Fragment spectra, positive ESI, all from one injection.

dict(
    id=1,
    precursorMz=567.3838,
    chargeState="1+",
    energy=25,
    peakList=[(120.9577,7),(141.8403,13),(337.8618,8),(437.3203,18,"C23H46N2NaO2S+"),(465.3196,7,"C26H45N2O3S+"),(549.3757,16,"C29H54N2NaO4S+ (loss of H2O)"),(567.3825,999,"precursor")]
)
C29H56N2NaO5S+; most likely C29H56N2O5S as [M+Na]+. No structure assigned. Class: Fatty Acyls. This ion alone may not settle the call. Eluted at 327 s.

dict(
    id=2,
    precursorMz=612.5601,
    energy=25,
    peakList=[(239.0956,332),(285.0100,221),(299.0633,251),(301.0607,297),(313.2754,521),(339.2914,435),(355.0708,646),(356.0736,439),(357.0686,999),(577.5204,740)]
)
The ion is C37H74NO5+. Some main peaks are unassigned, so the spectrum may be mixed. The spectrum may be mixed. Eluted at 328 s.

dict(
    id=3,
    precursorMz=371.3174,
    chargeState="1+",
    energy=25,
    peakList=[(90.9777,111),(91.0582,130),(101.0606,308,"C5H9O2+"),(111.0448,419,"C6H7O2+"),(129.0554,999,"C6H9O3+"),(147.0659,699,"C6H11O4+"),(164.9219,74),(279.2341,110),(285.0107,181),(355.0726,155)]
)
[M+H]+ of C22H42O4, probably Di(2-ethylhexyl) adipate, CCCCC(CC)COC(=O)CCCCC(=O)OCC(CC)CCCC. Class: Fatty Acyls. Eluted at 329 s.
Structure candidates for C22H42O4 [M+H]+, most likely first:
  0.74 Di(2-ethylhexyl) adipate, CCCCC(CC)COC(=O)CCCCC(=O)OCC(CC)CCCC
  0.07 Dioctyl adipate, CCCCCCCCOC(=O)CCCCC(=O)OCCCCCCCC
  0.19 something else

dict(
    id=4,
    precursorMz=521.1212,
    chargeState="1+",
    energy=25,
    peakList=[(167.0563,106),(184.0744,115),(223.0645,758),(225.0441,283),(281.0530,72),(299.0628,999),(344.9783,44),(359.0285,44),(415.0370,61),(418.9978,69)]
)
Reads as siloxane background ion. Eluted at 333 s.

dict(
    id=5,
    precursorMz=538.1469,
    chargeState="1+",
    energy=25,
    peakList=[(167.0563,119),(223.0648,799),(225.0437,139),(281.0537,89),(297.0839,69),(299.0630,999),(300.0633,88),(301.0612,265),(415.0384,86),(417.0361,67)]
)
Reads as siloxane background ion. Eluted at 336 s.

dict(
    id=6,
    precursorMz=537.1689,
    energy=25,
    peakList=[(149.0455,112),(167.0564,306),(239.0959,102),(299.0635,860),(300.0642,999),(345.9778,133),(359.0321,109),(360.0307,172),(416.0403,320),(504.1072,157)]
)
Reads as siloxane background ion. Eluted at 337 s.

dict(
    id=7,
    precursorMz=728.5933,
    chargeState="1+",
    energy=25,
    peakList=[(85.1021,182,"C6H13+"),(87.0452,94,"C4H7O2+"),(89.0607,999),(97.1017,68,"C7H13+"),(117.0919,96,"C6H13O2+"),(133.0868,767),(177.1129,272),(221.1379,63),(341.3444,57,"C22H45O2+"),(711.5650,91,"C38H79O11+ (loss of NH3)")]
)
Tentatively CCCCCCCCCCCCCCCCCCOCCOCCOCCOCCOCCOCCOCCOCCOCCOCCO or a related isomer (C38H78O11, [M+NH4]+). Class: Organooxygen compounds. Eluted at 338 s.
Structure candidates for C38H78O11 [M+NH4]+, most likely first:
  0.53 CCCCCCCCCCCCCCCCCCOCCOCCOCCOCCOCCOCCOCCOCCOCCOCCO
  0.47 something else

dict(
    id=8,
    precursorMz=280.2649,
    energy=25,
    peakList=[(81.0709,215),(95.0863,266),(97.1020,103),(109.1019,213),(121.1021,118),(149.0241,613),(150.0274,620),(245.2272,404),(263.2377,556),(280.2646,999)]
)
The ion is C18H34NO+. Eluted at 351 s.

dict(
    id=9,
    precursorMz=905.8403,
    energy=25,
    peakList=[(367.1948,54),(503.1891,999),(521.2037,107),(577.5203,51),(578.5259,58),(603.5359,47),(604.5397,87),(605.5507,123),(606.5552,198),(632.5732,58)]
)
The ion is C57H110NO6+. The selected precursor is its M+1 isotope peak. The spectrum may be mixed. Eluted at 359 s.

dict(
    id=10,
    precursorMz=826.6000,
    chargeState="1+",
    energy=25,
    peakList=[(86.0974,47,"C5H12N+"),(125.0006,25),(184.0741,999,"C5H15NO4P+"),(552.5095,32),(685.5344,23),(826.5957,84,"precursor")]
)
Likely the lipid PC 38:4;O (C46H84NO9P, [M+H]+). Eluted at 359 s.

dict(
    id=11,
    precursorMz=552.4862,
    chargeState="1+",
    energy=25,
    peakList=[(85.1019,148,"C6H13+"),(89.0607,999),(97.1023,119,"C7H13+"),(133.0867,781),(177.1127,210),(232.9287,212),(250.9391,144),(283.1761,253),(524.2545,173),(535.4615,257,"C30H63O7+ (loss of NH3)")]
)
Tentatively CCCCCCCCCCCCCCCCCCOCCOCCOCCOCCOCCOCCO or a related isomer (C30H62O7, [M+NH4]+). Class: Organooxygen compounds. Eluted at 366 s.
Structure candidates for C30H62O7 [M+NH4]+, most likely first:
  0.68 CCCCCCCCCCCCCCCCCCOCCOCCOCCOCCOCCOCCO
  0.32 something else

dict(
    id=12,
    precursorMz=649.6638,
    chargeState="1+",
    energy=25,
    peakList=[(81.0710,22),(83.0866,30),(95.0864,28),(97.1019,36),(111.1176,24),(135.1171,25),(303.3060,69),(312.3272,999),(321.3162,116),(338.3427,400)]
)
Best ion formula, uncertain: C42H85N2O2+. Eluted at 367 s.

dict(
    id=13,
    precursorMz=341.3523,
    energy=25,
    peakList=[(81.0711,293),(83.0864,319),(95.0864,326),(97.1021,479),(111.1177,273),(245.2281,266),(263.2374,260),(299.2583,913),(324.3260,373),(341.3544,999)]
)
Losses from the precursor: NH3 to 324.3260. By mass alone: 111.1177 C8H15+, 97.1021 C7H13+, 95.0864 C7H11+, 83.0864 C6H11+, 81.0711 C6H9+. No confident formula. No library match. The spectrum may be mixed. Eluted at 370 s.

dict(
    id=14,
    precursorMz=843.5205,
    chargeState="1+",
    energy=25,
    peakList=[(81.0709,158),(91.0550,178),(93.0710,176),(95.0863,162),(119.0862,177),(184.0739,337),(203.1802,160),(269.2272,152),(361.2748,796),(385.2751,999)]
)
By mass alone: 119.0862 C9H11+, 95.0863 C7H11+, 93.0710 C7H9+, 91.0550 C7H7+, 81.0709 C6H9+. No confident formula. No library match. Eluted at 373 s.

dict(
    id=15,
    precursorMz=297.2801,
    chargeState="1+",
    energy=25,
    peakList=[(81.0708,633,"C6H9+"),(95.0864,839,"C7H11+"),(97.1021,526,"C7H13+"),(109.1021,533,"C8H13+"),(121.1020,666),(135.1175,749,"C10H15+"),(149.1334,514,"C11H17+"),(247.2431,987,"C18H31+ (loss of CH6O2)"),(265.2538,660,"C18H33O+ (loss of CH4O)"),(279.2327,999)]
)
The ion is C19H37O2+. Class: Fatty Acyls. The spectrum may be mixed. Eluted at 379 s.

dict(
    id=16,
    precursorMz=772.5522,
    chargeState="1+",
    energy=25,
    peakList=[(86.0975,40),(184.0742,999,"C5H15NO4P+"),(772.5526,160,"precursor")]
)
Likely the lipid PC 34:3;O (C42H78NO9P, [M+H]+). Eluted at 380 s.

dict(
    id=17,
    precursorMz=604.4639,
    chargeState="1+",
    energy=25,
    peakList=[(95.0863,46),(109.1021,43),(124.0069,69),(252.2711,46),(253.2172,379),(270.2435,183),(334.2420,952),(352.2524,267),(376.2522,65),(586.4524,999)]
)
C33H66NO6S+; most likely C33H65NO6S as [M+H]+. No structure assigned. Eluted at 380 s.

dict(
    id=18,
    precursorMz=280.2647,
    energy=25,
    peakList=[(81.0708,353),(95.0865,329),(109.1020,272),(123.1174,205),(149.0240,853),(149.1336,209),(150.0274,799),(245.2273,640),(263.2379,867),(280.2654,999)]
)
The ion is C18H34NO+. Eluted at 381 s.

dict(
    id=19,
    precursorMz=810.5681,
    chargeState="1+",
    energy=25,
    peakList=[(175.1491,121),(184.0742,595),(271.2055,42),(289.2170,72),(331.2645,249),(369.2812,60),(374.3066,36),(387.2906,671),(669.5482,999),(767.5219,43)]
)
Best ion formula, uncertain: C45H81NO9P+. Eluted at 384 s.

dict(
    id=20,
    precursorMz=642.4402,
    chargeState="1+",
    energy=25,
    peakList=[(105.0707,999,"C8H9+"),(111.0448,31),(119.0500,24),(121.0656,20),(129.0553,46,"C6H9O3+"),(385.2975,41,"C22H41O5+"),(625.4101,34)]
)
Best ion formula, uncertain: C38H60NO7+. Eluted at 387 s.
Structure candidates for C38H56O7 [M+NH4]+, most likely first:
  0.16 CCCCCCCCCCCCCCCC(=O)OCC(O)C1OC(c2ccc(C)cc2)OC2COC(c3ccc(C)cc3)OC21 (in silico)
  0.84 something else

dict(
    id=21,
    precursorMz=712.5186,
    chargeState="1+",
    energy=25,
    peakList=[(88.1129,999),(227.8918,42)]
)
By mass alone: 88.1129 C5H14N+. Ranked ion formulas (unconfirmed): C43H70NO7+ 0.52. If right, neutral C43H69NO7, [M+H]+. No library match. Eluted at 388 s.

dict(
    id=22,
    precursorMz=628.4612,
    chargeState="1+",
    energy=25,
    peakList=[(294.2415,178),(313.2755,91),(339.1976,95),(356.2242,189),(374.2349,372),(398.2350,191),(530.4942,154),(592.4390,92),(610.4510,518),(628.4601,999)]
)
Best ion formula, uncertain: C33H67NNaO6S+. Eluted at 393 s.

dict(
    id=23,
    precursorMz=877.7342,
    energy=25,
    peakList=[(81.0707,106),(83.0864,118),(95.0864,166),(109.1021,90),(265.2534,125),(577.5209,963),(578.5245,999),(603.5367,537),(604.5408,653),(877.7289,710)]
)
By mass alone: 109.1021 C8H13+, 95.0864 C7H11+, 83.0864 C6H11+, 81.0707 C6H9+. No confident formula. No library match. The spectrum may be mixed. Eluted at 395 s.

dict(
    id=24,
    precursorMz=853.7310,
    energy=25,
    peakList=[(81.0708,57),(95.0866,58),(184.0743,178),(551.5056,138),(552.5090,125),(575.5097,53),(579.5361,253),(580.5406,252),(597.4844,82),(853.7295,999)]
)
By mass alone: 95.0866 C7H11+, 81.0708 C6H9+. No confident formula. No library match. Eluted at 396 s.

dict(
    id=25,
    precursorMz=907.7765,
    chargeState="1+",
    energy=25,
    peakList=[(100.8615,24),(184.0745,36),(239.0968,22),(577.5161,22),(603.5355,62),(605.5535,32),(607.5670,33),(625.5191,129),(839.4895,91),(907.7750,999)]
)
Best ion formula, uncertain: C57H104NaO6+. Eluted at 397 s.

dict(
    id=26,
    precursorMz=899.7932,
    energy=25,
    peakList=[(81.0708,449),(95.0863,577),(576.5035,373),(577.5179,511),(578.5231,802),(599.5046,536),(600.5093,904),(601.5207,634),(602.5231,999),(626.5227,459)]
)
The ion is C57H104NO6+. The selected precursor is its M+1 isotope peak. Eluted at 398 s.

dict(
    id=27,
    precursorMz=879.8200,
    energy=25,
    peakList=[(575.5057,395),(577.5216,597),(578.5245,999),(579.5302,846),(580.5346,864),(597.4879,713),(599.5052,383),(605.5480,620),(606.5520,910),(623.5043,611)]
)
No confident formula. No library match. The spectrum may be mixed. Eluted at 399 s.

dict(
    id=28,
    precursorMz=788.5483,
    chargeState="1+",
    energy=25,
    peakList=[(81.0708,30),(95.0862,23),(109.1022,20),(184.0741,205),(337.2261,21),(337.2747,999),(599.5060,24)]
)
The ion is C42H79NO10P+. Eluted at 410 s.

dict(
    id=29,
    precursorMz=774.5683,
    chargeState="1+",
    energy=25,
    peakList=[(86.0975,38),(184.0742,999,"C5H15NO4P+"),(313.2750,22),(774.5701,118,"precursor")]
)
C42H81NO9P+; most likely C42H80NO9P as [M+H]+. No structure assigned. Class: Glycerophospholipids. Eluted at 410 s.

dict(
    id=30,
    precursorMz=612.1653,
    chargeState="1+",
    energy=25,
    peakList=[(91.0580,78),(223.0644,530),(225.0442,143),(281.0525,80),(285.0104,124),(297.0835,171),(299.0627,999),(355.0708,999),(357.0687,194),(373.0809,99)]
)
Reads as siloxane background ion. Eluted at 410 s.

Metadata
Instrument: Thermo Q Exactive Plus Orbitrap
Study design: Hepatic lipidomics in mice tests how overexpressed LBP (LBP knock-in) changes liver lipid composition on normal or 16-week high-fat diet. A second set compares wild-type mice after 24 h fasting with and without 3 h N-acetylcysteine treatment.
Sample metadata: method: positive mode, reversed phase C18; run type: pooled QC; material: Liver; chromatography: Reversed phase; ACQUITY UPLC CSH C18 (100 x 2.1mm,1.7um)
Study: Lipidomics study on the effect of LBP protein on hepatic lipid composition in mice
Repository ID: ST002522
